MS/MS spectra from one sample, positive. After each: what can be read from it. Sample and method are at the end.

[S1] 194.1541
55.055|2.0 [C4H7+]; 58.066|3.3 [C3H8N+]; 67.055|2.3 [C5H7+]; 70.066|3.1 [C4H8N+]; 79.055|2.0 [C6H7+]; 81.071|2.8 [C6H9+]; 84.045|1.5 [C4H6NO+]; 84.081|1.7 [C5H10N+]; 89.060|7.0; 93.071|2.6 [C7H9+]; 95.049|1.2 [C6H7O+]; 95.086|1.8 [C7H11+]; 98.061|3.2 [C5H8NO+]; 107.050|2.9 [C7H7O+]; 107.086|1.0 [C8H11+]; 129.020|2.1; 130.017|4.1; 133.086|1.5; 135.044|5.2; 147.031|0.8; 148.027|1.3; 194.154|100.0 [C12H20NO+ (precursor)]
Call: Ion formula probably C12H20NO+. This spectrum alone may not be enough to confirm it. tR 461 s.
Candidates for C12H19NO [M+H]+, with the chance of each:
- 1-azatricyclo[7.3.1.05,13]tridecan-2-one, O=C1CCC2CCCC3CCCN1C32 12%
- not listed 88%

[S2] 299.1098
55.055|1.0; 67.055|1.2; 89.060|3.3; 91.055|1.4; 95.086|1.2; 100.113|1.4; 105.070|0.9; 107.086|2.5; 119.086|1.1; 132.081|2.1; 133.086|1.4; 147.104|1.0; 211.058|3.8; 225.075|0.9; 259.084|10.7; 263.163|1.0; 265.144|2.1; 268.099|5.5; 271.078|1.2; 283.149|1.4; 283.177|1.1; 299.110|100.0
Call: Composition C12H20NaO7+; not identified further. Another ion of the same compound would help confirm this. tR 464 s.

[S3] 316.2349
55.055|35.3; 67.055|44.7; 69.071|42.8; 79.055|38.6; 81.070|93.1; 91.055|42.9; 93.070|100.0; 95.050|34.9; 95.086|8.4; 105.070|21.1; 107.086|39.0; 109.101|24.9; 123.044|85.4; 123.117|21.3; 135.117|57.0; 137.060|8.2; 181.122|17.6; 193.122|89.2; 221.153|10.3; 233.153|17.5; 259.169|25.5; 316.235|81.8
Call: Likely formula C21H30O2 ([M+H]+, ion C21H31O2+). The selected precursor is its M+1 isotope peak. tR 467 s.

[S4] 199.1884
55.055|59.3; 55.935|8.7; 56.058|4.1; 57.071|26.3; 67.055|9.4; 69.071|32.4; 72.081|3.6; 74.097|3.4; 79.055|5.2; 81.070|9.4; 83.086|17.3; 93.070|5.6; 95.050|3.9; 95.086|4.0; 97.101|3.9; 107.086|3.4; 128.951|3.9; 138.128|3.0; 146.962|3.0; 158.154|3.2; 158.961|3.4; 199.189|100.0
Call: Composition C12H24NO+; not identified further. The selected precursor is its M+1 isotope peak. tR 460 s.

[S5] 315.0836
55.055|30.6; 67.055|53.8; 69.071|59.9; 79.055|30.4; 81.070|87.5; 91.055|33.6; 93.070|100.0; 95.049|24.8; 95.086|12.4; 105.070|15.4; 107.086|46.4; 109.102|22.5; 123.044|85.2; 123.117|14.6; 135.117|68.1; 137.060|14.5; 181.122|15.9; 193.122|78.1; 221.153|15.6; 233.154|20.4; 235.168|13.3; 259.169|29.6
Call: Tentative formulas, best first: C10H20O9P+ (62% of fragment height); C12H20KO7+ (62% of fragment height). Top candidate: [M+H]+ of C10H19O9P. Assuming C10H20O9P+: fragments: 137.060 C8H9O2+, 135.117 C10H15+, 123.117 C9H15+, 123.044 C7H7O2+, 109.102 C8H13+, 107.086 C8H11+, 105.070 C8H9+, 95.086 C7H11+, 95.049 C6H7O+, 93.070 C7H9+, 91.055 C7H7+, 81.070 C6H9+, 79.055 C6H7+, 69.071 C5H9+, 67.055 C5H7+, 55.055 C4H7+. tR 466 s.

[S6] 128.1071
55.055|26.1 [C4H7+]; 58.030|3.0 [C2H4NO+]; 58.066|31.7 [C3H8N+]; 69.071|4.5 [C5H9+]; 83.086|4.7 [C6H11+]; 86.097|6.5 [C5H12N+]; 98.097|4.5 [C6H12N+]; 100.113|2.9 [C6H14N+]; 110.097|8.5 [C7H12N+]; 128.107|100.0 [C7H14NO+ (precursor)]
Call: Likely formula C7H13NO ([M+H]+, ion C7H14NO+). tR 461 s.
Candidates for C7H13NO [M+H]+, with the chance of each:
- azepane-1-carbaldehyde, O=CN1CCCCCC1 7%
- azocan-2-one, O=C1CCCCCCN1 3%
- not listed 90%

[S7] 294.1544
55.055|3.1; 59.061|19.5; 68.998|9.4 [C3HO2+]; 100.112|17.3; 105.019|4.4 [C3H5O4+]; 111.008|5.3 [C5H3O3+]; 129.018|4.5 [C5H5O4+]; 133.049|10.4 [C5H9O4+]; 139.003|3.7; 157.050|100.0 [C7H9O4+]; 158.053|6.9; 203.091|32.1 [C9H15O5+]; 204.095|4.3
Call: Tentatively Triethyl citrate, CCOC(=O)CC(O)(CC(=O)OCC)C(=O)OCC (C12H20O7, [M+NH4]+). tR 465 s.
Candidates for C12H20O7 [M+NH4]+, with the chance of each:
- Triethyl citrate, CCOC(=O)CC(O)(CC(=O)OCC)C(=O)OCC 53%
- not listed 47%

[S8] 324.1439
67.055|4.9 [C5H7+]; 71.050|100.0 [C4H7O+]; 72.053|3.9; 81.070|3.0; 89.060|3.5; 109.065|3.6; 109.101|23.2 [C8H13+]; 219.065|13.2 [C12H11O4+]
Call: Likely formula C16H18O6 ([M+NH4]+, ion C16H22NO6+). Class: Benzene and substituted derivatives. tR 460 s.

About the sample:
Source given for the study: Water
Study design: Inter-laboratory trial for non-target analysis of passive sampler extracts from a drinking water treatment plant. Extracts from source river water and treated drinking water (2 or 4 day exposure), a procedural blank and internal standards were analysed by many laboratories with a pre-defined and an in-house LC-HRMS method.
Material: river water passive sampler extract
Method: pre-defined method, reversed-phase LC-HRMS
